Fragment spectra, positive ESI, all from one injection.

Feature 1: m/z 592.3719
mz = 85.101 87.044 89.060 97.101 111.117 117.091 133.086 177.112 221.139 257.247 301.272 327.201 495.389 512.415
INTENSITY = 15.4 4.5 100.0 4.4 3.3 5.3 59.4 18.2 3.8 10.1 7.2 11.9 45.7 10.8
[M+NH4]+ of C26H54O11S; a weak lead is CCCCCCCCCCCCOCCOCCOCCOCCOCCOCCOCCOS(=O)(=O)O or something close to it. RT = 5.2 min.
Candidates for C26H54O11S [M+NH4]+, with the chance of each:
  0.57 CCCCCCCCCCCCOCCOCCOCCOCCOCCOCCOCCOS(=O)(=O)O
  0.43 other
Annotated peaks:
  495.389 C26H55O8+
  327.201 C14H31O8+
  301.272 C18H37O3+
  257.247 C16H33O2+
  177.112 C8H17O4+
  133.086 C6H13O3+
  117.091 C6H13O2+
  97.101 C7H13+
  89.060 C4H9O2+
  87.044 C4H7O2+
  85.101 C6H13+

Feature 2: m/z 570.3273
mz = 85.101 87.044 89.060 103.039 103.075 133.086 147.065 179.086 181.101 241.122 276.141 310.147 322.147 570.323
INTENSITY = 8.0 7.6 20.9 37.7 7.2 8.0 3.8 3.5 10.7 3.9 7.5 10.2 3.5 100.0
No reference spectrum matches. Formula: undetermined. Fragments with one fitting formula: 133.086 C6H13O3+, 103.039 C4H7O3+, 89.060 C4H9O2+, 87.044 C4H7O2+, 85.101 C6H13+. Possible markers: 133.086 (polyethylene glycol unit), 89.060 (polyethylene glycol unit). RT = 5.4 min

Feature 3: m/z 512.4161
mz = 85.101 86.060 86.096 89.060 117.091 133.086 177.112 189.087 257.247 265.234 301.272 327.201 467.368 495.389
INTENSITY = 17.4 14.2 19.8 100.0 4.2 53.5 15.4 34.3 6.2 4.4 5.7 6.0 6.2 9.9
[M+NH4]+ of C26H54O8; a weak lead is Dodecylheptaglycol, CCCCCCCCCCCCOCCOCCOCCOCCOCCOCCOCCO or something close to it. RT = 5.2 min.
Candidates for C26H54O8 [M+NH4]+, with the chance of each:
  0.68 Dodecylheptaglycol, CCCCCCCCCCCCOCCOCCOCCOCCOCCOCCOCCO
  0.32 other
Annotated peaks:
  495.389 C26H55O8+
  327.201 C14H31O8+
  257.247 C16H33O2+
  177.112 C8H17O4+
  133.086 C6H13O3+
  117.091 C6H13O2+
  89.060 C4H9O2+
  85.101 C6H13+

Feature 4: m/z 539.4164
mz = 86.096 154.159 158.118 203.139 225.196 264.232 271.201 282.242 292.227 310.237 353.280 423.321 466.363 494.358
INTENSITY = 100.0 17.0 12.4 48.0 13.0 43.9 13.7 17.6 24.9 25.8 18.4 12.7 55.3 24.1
Tentative composition C29H55N4O5+. RT = 5.3 min.
Annotated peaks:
  494.358 C27H48N3O5+
  466.363 C26H48N3O4+
  423.321 C24H43N2O4+
  353.280 C20H37N2O3+
  310.237 C18H32NO3+
  292.227 C18H30NO2+
  282.242 C17H32NO2+
  271.201 C14H27N2O3+
  264.232 C17H30NO+
  225.196 C13H25N2O+
  203.139 C9H19N2O3+
  158.118 C8H16NO2+
  154.159 C10H20N+
  86.096 C5H12N+

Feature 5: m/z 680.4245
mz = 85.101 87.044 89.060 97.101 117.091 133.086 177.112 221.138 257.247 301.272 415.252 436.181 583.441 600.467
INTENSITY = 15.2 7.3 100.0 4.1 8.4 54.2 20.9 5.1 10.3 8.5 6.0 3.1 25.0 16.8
[M+NH4]+ of C30H62O13S; a weak lead is CCCCCCCCCCCCOCCOCCOCCOCCOCCOCCOCCOCCOCCOS(=O)(=O)O or something close to it. Likely class: Organic sulfuric acids and derivatives. RT = 5.2 min.
Candidates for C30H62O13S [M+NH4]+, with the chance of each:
  0.54 CCCCCCCCCCCCOCCOCCOCCOCCOCCOCCOCCOCCOCCOS(=O)(=O)O
  0.46 other
Annotated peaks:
  583.441 C30H63O10+
  415.252 C18H39O10+
  301.272 C18H37O3+
  257.247 C16H33O2+
  221.138 C10H21O5+
  177.112 C8H17O4+
  133.086 C6H13O3+
  117.091 C6H13O2+
  97.101 C7H13+
  89.060 C4H9O2+
  87.044 C4H7O2+
  85.101 C6H13+

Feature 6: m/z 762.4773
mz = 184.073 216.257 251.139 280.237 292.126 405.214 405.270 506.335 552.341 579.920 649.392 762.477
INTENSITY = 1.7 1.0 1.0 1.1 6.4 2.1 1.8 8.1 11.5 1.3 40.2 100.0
Tentative composition C41H65N5NaO7+. RT = 5.4 min.
Annotated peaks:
  762.477 C41H65N5NaO7+ (precursor)
  184.073 C10H11NNaO+

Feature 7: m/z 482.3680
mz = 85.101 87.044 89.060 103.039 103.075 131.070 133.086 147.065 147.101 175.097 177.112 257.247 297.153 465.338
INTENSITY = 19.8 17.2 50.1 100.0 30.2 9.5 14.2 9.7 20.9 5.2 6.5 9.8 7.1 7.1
[M+NH4]+ of C24H48O8; a weak lead is 3,6,9,12,15,18-Hexaoxatriacontanoic acid, CCCCCCCCCCCCOCCOCCOCCOCCOCCOCC(=O)O or something close to it. RT = 5.4 min.
Candidates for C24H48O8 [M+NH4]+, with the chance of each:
  0.50 3,6,9,12,15,18-Hexaoxatriacontanoic acid, CCCCCCCCCCCCOCCOCCOCCOCCOCCOCC(=O)O
  0.50 other
Annotated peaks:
  297.153 C12H25O8+
  257.247 C16H33O2+
  177.112 C8H17O4+
  175.097 C8H15O4+
  147.101 C7H15O3+
  147.065 C6H11O4+
  133.086 C6H13O3+
  131.070 C6H11O3+
  103.075 C5H11O2+
  103.039 C4H7O3+
  89.060 C4H9O2+
  87.044 C4H7O2+
  85.101 C6H13+

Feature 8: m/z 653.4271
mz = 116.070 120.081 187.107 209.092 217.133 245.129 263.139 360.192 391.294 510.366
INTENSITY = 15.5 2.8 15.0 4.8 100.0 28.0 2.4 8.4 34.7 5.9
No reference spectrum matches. Ranked ion formulas (unconfirmed): C35H62N2O7P+ 0.09. Fragments with one fitting formula: 116.070 C5H10NO2+. RT = 5.4 min

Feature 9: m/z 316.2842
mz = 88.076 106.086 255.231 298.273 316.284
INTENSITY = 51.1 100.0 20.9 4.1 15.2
[M+H]+ of C18H37NO3; probably N,N-bis(2-hydroxyethyl)tetradecanamide, CCCCCCCCCCCCCC(=O)N(CCO)CCO or a near isomer. RT = 5.2 min.
Candidates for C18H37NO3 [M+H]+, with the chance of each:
  0.73 N,N-bis(2-hydroxyethyl)tetradecanamide, CCCCCCCCCCCCCC(=O)N(CCO)CCO
  0.27 other
Annotated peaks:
  316.284 C18H38NO3+ (precursor)
  298.273 C18H36NO2+
  255.231 C16H31O2+
  106.086 C4H12NO2+
  88.076 C4H10NO+

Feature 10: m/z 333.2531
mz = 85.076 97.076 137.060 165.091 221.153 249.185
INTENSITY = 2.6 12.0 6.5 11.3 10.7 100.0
Tentative composition C20H33N2O2+. RT = 5.4 min.
Annotated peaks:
  249.185 C16H25O2+
  221.153 C14H21O2+
  165.091 C10H13O2+
  137.060 C8H9O2+
  97.076 C5H9N2+

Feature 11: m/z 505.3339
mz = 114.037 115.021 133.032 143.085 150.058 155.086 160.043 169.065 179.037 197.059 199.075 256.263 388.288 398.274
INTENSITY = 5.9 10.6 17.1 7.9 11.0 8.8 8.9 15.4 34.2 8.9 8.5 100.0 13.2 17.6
Ion C25H49N2O6S+, likely [M+H]+ of C25H48N2O6S; structure open. RT = 5.3 min.
Candidates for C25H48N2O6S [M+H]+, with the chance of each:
  0.15 CCCCCCCCCCCCCCCC(=O)NC(CSCC(O)CO)C(=O)NC(C)C(=O)O (in silico)
  0.85 other
Annotated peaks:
  398.274 C22H40NO3S+
  388.288 C21H42NO3S+
  256.263 C16H34NO+
  179.037 C6H11O4S+
  160.043 C6H10NO2S+
  155.086 C12H11+
  150.058 C5H12NO2S+
  143.085 C11H11+
  133.032 C5H9O2S+
  115.021 C5H7OS+
  114.037 C5H8NS+

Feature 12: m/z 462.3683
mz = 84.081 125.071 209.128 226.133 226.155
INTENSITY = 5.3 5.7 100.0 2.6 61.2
Tentative composition C27H48N3O3+. RT = 5.3 min.
Annotated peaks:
  226.155 C11H20N3O2+
  209.128 C11H17N2O2+
  125.071 C6H9N2O+
  84.081 C5H10N+

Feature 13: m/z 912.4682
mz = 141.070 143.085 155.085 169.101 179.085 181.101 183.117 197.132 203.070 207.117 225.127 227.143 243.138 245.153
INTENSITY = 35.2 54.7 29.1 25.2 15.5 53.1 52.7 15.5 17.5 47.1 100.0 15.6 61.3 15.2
Tentative composition C56H66NO10+. RT = 5.3 min.
Annotated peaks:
  245.153 C16H21O2+
  243.138 C16H19O2+
  227.143 C16H19O+
  225.127 C16H17O+
  207.117 C16H15+
  203.070 C12H11O3+
  197.132 C15H17+
  183.117 C14H15+
  181.101 C14H13+
  179.085 C14H11+
  169.101 C13H13+
  155.085 C12H11+
  143.085 C11H11+
  141.070 C11H9+

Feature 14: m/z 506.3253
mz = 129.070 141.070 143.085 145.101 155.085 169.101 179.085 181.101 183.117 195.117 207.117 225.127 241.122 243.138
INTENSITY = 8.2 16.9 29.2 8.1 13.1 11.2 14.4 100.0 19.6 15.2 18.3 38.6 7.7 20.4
Tentative composition C32H44NO4+. RT = 5.4 min.
Annotated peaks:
  243.138 C16H19O2+
  241.122 C16H17O2+
  225.127 C16H17O+
  207.117 C16H15+
  195.117 C15H15+
  183.117 C14H15+
  181.101 C14H13+
  179.085 C14H11+
  169.101 C13H13+
  155.085 C12H11+
  145.101 C11H13+
  143.085 C11H11+
  141.070 C11H9+
  129.070 C10H9+

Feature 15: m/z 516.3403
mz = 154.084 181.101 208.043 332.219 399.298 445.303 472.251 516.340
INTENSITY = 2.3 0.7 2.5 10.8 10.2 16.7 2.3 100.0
Ion C27H47N3NaO5+, likely [M+Na]+ of C27H47N3O5; structure open. RT = 5.3 min.
Annotated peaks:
  516.340 C27H47N3NaO5+ (precursor)
  445.303 C24H42N2NaO4+
  399.298 C23H40N2NaO2+
  154.084 C6H13NNaO2+

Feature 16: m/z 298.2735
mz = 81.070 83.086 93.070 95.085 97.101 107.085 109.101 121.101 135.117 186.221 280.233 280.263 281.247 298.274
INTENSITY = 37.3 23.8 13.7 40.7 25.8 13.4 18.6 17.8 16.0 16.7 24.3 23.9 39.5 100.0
A weak lead: NAE 16:1, C18H35NO2, [M+H]+. RT = 5.3 min.
Annotated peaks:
  298.274 C18H36NO2+ (precursor)
  281.247 C18H33O2+
  280.263 C18H34NO+
  186.221 C12H28N+
  135.117 C10H15+
  121.101 C9H13+
  109.101 C8H13+
  107.085 C8H11+
  97.101 C7H13+
  95.085 C7H11+
  93.070 C7H9+
  83.086 C6H11+
  81.070 C6H9+

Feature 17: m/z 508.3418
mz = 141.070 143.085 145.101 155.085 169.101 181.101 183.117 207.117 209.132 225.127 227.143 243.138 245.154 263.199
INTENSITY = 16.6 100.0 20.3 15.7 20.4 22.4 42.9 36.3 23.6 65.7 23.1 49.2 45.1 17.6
Ion C32H46NO4+, likely [M+NH4]+ of C32H42O4; structure open. RT = 5.5 min.
Annotated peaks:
  263.199 C17H27O2+
  245.154 C16H21O2+
  243.138 C16H19O2+
  227.143 C16H19O+
  225.127 C16H17O+
  209.132 C16H17+
  207.117 C16H15+
  183.117 C14H15+
  181.101 C14H13+
  169.101 C13H13+
  155.085 C12H11+
  145.101 C11H13+
  143.085 C11H11+
  141.070 C11H9+

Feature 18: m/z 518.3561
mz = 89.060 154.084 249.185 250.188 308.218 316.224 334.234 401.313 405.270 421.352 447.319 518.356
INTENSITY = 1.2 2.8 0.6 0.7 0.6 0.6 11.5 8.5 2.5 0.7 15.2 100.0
Tentative composition C27H49N3NaO5+. RT = 5.3 min.
Annotated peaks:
  518.356 C27H49N3NaO5+ (precursor)
  447.319 C24H44N2NaO4+
  405.270 C21H38N2NaO4+
  401.313 C23H42N2NaO2+
  250.188 C12H25N3NaO+
  154.084 C6H13NNaO2+

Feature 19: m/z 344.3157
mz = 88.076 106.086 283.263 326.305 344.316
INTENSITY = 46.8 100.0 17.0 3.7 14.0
[M+H]+ of C20H41NO3; probably N,N-bis(2-hydroxyethyl)hexadecanamide, CCCCCCCCCCCCCCCC(=O)N(CCO)CCO or a near isomer. Likely class: Fatty Acyls. RT = 5.5 min.
Candidates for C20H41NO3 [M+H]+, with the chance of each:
  0.78 N,N-bis(2-hydroxyethyl)hexadecanamide, CCCCCCCCCCCCCCCC(=O)N(CCO)CCO
  0.22 other
Annotated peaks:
  344.316 C20H42NO3+ (precursor)
  283.263 C18H35O2+
  106.086 C4H12NO2+
  88.076 C4H10NO+

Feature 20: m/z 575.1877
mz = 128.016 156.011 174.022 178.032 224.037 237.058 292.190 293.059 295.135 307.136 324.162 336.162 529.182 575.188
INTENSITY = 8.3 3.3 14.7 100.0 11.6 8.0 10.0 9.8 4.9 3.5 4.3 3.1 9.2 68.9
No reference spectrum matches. Ranked ion formulas (unconfirmed): C28H35N2O7S2+ 0.23. RT = 5.3 min

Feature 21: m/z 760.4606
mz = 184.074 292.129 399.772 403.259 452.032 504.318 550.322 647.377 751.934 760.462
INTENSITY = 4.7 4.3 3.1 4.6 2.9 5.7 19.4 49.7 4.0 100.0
Tentative composition C37H71KNO12+. Another ion of the same compound would help confirm this. RT = 5.3 min.
Annotated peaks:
  760.462 C37H71KNO12+ (precursor)
  647.377 C31H60KO11+
  550.322 C26H48NO11+
  504.318 C25H46NO9+
  403.259 C23H40KO3+
  184.074 C7H15KNO2+

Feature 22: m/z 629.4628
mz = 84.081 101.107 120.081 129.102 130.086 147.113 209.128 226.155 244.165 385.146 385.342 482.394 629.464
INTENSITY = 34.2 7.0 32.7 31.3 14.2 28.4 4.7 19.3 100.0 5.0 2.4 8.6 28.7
Tentative composition C36H61N4O5+. RT = 5.3 min.
Annotated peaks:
  629.464 C36H61N4O5+ (precursor)
  482.394 C27H52N3O4+
  244.165 C11H22N3O3+
  226.155 C11H20N3O2+
  209.128 C11H17N2O2+
  147.113 C6H15N2O2+
  130.086 C6H12NO2+
  129.102 C6H13N2O+
  120.081 C8H10N+
  101.107 C5H13N2+
  84.081 C5H10N+

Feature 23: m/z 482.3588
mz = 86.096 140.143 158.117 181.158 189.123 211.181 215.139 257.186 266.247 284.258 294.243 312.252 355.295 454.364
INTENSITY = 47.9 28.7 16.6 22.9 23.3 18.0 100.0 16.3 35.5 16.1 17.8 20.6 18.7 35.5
Ion C26H48N3O5+, likely [M+H]+ of C26H47N3O5; structure open. RT = 5.3 min.
Annotated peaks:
  454.364 C25H48N3O4+
  355.295 C20H39N2O3+
  312.252 C18H34NO3+
  294.243 C18H32NO2+
  284.258 C17H34NO2+
  266.247 C17H32NO+
  257.186 C13H25N2O3+
  215.139 C10H19N2O3+
  211.181 C12H23N2O+
  189.123 C8H17N2O3+
  181.158 C12H21O+
  158.117 C8H16NO2+
  140.143 C9H18N+
  86.096 C5H12N+

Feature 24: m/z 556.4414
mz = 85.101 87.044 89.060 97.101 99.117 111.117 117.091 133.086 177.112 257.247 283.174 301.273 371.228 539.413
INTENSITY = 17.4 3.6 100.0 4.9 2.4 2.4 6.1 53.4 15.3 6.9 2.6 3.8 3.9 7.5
[M+NH4]+ of C28H58O9; a weak lead is Octaethylene glycol monododecyl ether, CCCCCCCCCCCCOCCOCCOCCOCCOCCOCCOCCOCCO or something close to it. Likely class: Organooxygen compounds. RT = 5.2 min.
Candidates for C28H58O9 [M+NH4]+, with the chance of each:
  0.58 Octaethylene glycol monododecyl ether, CCCCCCCCCCCCOCCOCCOCCOCCOCCOCCOCCOCCO
  0.42 other
Annotated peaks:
  539.413 C28H59O9+
  257.247 C16H33O2+
  177.112 C8H17O4+
  133.086 C6H13O3+
  117.091 C6H13O2+
  97.101 C7H13+
  89.060 C4H9O2+
  85.101 C6H13+

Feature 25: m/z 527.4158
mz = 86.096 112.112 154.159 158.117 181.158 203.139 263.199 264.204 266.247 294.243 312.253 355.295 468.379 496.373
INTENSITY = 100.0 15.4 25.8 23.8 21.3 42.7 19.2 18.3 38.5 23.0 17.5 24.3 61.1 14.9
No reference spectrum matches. Ranked ion formulas (unconfirmed): C28H55N4O5+ 0.16. Mass differences fit CH5N to 496.373. Fragments with one fitting formula: 158.117 C8H16NO2+, 154.159 C10H20N+, 112.112 C7H14N+, 86.096 C5H12N+. Possible markers: 86.096 (leucine or isoleucine immonium). RT = 5.3 min

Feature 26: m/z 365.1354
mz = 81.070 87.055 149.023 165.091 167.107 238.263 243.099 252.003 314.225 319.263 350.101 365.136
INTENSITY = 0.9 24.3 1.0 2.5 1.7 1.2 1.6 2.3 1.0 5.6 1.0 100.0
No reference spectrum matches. Ranked ion formulas (unconfirmed): C18H17N6O3+ 0.11. Fragments with one fitting formula: 87.055 C3H7N2O+. RT = 5.3 min

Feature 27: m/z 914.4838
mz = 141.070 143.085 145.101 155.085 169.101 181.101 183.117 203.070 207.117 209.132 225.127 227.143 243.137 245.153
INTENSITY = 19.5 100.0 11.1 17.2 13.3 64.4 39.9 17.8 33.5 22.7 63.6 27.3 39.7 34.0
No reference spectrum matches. Formula: undetermined. Fragments with one fitting formula: 169.101 C13H13+, 155.085 C12H11+, 145.101 C11H13+, 143.085 C11H11+, 141.070 C11H9+. RT = 5.4 min

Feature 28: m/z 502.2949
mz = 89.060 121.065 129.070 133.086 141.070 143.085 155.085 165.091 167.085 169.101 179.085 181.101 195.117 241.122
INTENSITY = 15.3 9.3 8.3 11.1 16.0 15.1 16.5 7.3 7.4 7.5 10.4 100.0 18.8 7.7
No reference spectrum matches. Formula: undetermined. Fragments with one fitting formula: 169.101 C13H13+, 155.085 C12H11+, 143.085 C11H11+, 141.070 C11H9+, 129.070 C10H9+, 89.060 C4H9O2+. Possible markers: 89.060 (polyethylene glycol unit). RT = 5.3 min

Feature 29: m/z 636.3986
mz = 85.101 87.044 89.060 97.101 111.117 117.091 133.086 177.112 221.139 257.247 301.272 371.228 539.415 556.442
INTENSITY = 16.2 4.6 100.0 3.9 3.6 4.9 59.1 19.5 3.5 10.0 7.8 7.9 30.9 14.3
[M+NH4]+ of C28H58O12S; probably CCCCCCCCCCCCOCCOCCOCCOCCOCCOCCOCCOCCOS(=O)(=O)O or a near isomer. RT = 5.2 min.
Candidates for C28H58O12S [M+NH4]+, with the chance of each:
  0.72 CCCCCCCCCCCCOCCOCCOCCOCCOCCOCCOCCOCCOS(=O)(=O)O
  0.28 other
Annotated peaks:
  539.415 C28H59O9+
  371.228 C16H35O9+
  301.272 C18H37O3+
  257.247 C16H33O2+
  177.112 C8H17O4+
  133.086 C6H13O3+
  117.091 C6H13O2+
  89.060 C4H9O2+
  87.044 C4H7O2+
  85.101 C6H13+

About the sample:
Source: Pseudomonas
MS platform: Q Exactive
Study design: Bioactivity-guided fractionation of a crude Pseudomonas extract. The extract was separated by solid-phase extraction steps and numbered fractions, which were analysed by LC-MS/MS.
Title: Fractions Pseudomonas
